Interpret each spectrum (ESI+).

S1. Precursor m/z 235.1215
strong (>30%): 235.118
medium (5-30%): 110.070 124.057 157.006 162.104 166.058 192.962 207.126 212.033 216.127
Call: Tentative composition C11H15N4O2+. A better scan would help confirm this. tR 23 s.

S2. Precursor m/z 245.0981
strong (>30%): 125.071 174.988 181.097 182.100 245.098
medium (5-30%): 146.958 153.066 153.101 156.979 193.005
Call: Tentative composition C10H17N2O3S+. A better scan would help confirm this. Some main peaks are unassigned, so the spectrum may be mixed. tR 33 s.

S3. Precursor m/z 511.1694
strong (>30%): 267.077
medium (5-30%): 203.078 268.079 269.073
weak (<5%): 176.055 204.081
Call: Tentative composition C20H32N4NaO6S2+. tR 41 s.
Peak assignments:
- 203.078 = C9H12N2NaO2+

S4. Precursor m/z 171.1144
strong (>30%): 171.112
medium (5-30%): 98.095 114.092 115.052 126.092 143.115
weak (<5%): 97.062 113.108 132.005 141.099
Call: Tentative composition C8H15N2O2+. tR 86 s.

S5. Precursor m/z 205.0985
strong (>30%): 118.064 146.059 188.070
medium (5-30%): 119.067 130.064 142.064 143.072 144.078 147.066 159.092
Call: [M+H]+ of C11H12N2O2, probably Tryptophan, NC(Cc1c[nH]c2ccccc12)C(=O)O. A better scan would help confirm this. tR 75 s.
Peak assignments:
- 118.064 = C8H8N+ (piece *c1c[nH]c2ccccc12)
- 130.064 = C9H8N+ indolylmethyl (quinolinium)
- 142.064 = C10H8N+ (loss of CH5NO2)
- 143.072 = C10H9N+•
- 146.059 = C9H8NO+ (loss of C2H5NO)
- 159.092 = C10H11N2+ tryptophan immonium
- 188.070 = C11H10NO2+ (loss of NH3)
Chance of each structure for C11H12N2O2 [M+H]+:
- 0.79 Tryptophan, NC(Cc1c[nH]c2ccccc12)C(=O)O
- 0.21 something else

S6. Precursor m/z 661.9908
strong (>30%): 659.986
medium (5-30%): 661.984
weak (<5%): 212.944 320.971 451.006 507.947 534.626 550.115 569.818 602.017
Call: Reads as inorganic or metal-containing ion. tR 16 s.

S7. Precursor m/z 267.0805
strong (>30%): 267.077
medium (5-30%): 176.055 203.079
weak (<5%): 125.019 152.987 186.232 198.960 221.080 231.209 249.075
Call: Composition C10H16N2NaO3S+; not identified further. This ion alone may not settle the call. tR 38 s.

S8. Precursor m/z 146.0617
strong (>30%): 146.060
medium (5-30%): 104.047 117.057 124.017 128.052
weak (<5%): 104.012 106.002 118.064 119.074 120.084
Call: Composition C9H8NO+; not identified further. tR 91 s.

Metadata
Sample origin: Actinomyces naeslundii
MS platform: maXis
Sample metadata: medium: SHI medium; material: bacterial culture extract
Study: Actinomyces naeslundi oral isolate
Repository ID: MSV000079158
